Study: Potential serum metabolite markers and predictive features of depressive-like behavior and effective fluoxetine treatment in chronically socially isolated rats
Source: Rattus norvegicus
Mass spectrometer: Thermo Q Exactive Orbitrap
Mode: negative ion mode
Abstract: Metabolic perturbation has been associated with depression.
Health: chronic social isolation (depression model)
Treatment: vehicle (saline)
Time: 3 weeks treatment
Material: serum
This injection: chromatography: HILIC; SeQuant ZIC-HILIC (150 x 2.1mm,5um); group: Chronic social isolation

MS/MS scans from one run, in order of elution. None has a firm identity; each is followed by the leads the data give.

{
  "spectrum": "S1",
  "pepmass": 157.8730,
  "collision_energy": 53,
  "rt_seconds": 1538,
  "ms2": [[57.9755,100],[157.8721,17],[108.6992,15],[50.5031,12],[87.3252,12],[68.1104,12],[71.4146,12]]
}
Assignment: Likely inorganic or metal-containing ion. A better scan would help confirm this.

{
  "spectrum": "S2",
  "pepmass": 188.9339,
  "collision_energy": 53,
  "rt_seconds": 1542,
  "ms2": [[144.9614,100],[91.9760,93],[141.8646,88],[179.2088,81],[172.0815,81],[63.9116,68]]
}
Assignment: Likely inorganic or metal-containing ion. The spectrum may be mixed.

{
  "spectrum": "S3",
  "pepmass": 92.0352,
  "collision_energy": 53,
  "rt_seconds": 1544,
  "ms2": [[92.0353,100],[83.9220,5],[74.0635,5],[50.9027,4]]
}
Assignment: Ion formula probably C2H6NO3-.
